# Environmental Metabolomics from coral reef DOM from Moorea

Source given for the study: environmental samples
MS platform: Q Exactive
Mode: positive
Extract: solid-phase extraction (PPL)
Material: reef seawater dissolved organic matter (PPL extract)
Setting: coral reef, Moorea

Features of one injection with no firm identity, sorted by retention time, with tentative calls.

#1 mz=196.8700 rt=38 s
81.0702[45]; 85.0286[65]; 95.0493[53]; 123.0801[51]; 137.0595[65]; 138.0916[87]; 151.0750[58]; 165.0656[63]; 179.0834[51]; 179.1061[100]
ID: No confident formula. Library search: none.

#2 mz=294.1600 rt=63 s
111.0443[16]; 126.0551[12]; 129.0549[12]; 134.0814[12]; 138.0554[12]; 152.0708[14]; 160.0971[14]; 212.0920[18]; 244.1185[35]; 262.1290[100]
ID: Low-mass fragments fit 160.0971 C7H14NO3+, 134.0814 C5H12NO3+, 129.0549 C6H9O3+. No confident formula. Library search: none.

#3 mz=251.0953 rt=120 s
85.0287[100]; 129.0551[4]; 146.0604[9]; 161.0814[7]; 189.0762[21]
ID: Ranked ion formulas (unconfirmed): C10H19O5S+, score 0.78. If right, neutral C10H18O5S, [M+H]+. Under C10H19O5S+: peaks explained: 189.0762 C8H13O5+, 161.0814 C7H13O4+, 129.0551 C6H9O3+, 85.0287 C4H5O2+. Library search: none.

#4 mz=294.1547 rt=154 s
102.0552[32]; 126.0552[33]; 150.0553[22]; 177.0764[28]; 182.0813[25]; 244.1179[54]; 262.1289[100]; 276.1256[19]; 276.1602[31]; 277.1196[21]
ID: C12H24NO7+; most likely C12H23NO7 as [M+H]+. No structure assigned. (p = 0.86).
Peak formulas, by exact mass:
- m/z 262.1289 C11H20NO6+ (CH4O lost)
- m/z 244.1179 C11H18NO5+ (CH6O2 lost)
- m/z 182.0813 C9H12NO3+ (C3H12O4 lost)
- m/z 177.0764 C7H13O5+ (C5H11NO2 lost)
- m/z 150.0553 C8H8NO2+ (C4H16O5 lost)
- m/z 126.0552 C6H8NO2+ (C6H16O5 lost)
- m/z 102.0552 C4H8NO2+ (C8H16O5 lost)

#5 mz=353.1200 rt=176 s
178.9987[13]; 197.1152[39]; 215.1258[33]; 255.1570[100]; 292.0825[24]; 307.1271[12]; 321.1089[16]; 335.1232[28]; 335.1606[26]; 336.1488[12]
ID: No confident formula. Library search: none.

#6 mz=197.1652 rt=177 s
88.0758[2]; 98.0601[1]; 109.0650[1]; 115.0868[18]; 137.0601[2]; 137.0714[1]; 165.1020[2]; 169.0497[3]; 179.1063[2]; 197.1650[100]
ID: Best ion formula, uncertain: C11H21N2O+. (p = 0.79).
Peak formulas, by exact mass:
- m/z 197.1650 precursor
- m/z 115.0868 C5H11N2O+ (C6H10 lost)
- m/z 109.0650 C7H9O+ (C4H12N2 lost)
- m/z 98.0601 C5H8NO+ (C6H13N lost)
- m/z 88.0758 C4H10NO+ (C7H11N lost)

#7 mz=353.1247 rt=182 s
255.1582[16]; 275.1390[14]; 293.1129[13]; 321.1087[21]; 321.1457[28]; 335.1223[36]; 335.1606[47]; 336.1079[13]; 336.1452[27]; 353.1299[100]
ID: No confident formula. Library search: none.

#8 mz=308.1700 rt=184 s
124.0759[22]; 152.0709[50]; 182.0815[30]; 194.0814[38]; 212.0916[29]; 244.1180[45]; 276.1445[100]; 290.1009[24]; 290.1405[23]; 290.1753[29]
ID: Losses from the precursor: CH4O to 276.1445. Low-mass fragments fit 152.0709 C8H10NO2+, 124.0759 C7H10NO+. Ranked ion formulas (unconfirmed): C13H26NO7+, score 0.41. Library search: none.

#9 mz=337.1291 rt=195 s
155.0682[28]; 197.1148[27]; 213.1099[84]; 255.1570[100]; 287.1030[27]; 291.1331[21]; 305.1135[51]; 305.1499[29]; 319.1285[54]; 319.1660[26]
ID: No confident formula. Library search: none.

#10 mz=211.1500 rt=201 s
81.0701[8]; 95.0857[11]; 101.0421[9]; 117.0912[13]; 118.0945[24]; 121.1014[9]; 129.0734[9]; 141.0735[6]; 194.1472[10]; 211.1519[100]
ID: Low-mass fragments fit 121.1014 C9H13+, 95.0857 C7H11+, 81.0701 C6H9+. No confident formula. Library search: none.

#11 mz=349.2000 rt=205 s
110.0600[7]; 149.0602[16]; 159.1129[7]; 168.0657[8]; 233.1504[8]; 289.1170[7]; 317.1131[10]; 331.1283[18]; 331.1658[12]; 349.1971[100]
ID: Low-mass fragments fit 159.1129 C7H15N2O2+, 110.0600 C6H8NO+. No confident formula. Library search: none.

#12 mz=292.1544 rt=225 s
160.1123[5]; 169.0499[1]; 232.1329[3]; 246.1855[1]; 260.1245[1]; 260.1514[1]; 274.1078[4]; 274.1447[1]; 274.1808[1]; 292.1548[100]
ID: Best ion formula, uncertain: C16H22NO4+. A better scan would help confirm this. (p = 0.78).
Peak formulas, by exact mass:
- m/z 292.1548 precursor
- m/z 274.1447 C16H20NO3+ (H2O lost)
- m/z 232.1329 C14H18NO2+ (C2H4O2 lost)
- m/z 169.0499 C8H9O4+ (C8H13N lost)
- m/z 160.1123 C11H14N+ (C5H8O4 lost)

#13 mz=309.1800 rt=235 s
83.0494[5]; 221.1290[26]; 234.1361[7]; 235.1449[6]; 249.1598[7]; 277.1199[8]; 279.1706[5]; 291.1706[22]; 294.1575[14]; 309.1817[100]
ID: Losses from the precursor: H2O to 291.1706, C2H4O2 to 249.1598. Ranked ion formulas (unconfirmed): C16H25N2O4+, score 0.76. If right, neutral C16H24N2O4, [M+H]+. Under C16H25N2O4+: assigned ions: 291.1706 C16H23N2O3+, 279.1706 C15H23N2O3+, 249.1598 C14H21N2O2+, 235.1449 C13H19N2O2+, 221.1290 C12H17N2O2+, 83.0494 C5H7O+. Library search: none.

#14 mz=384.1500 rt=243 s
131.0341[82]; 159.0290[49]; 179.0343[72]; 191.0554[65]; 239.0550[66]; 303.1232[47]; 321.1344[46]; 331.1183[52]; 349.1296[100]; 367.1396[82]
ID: The ion is C14H26NO11+. A better scan would help confirm this.

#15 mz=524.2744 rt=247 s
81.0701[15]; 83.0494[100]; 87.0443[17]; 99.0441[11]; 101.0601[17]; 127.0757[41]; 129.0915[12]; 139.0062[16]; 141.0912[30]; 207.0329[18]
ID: Best ion formula, uncertain: C20H46NO12S+. (p = 0.88).
Peak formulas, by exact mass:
- m/z 207.0329 C7H11O5S+
- m/z 141.0912 C8H13O2+
- m/z 139.0062 C3H7O4S+
- m/z 129.0915 C7H13O2+
- m/z 127.0757 C7H11O2+
- m/z 101.0601 C5H9O2+
- m/z 99.0441 C5H7O2+
- m/z 87.0443 C4H7O2+
- m/z 83.0494 C5H7O+
- m/z 81.0701 C6H9+
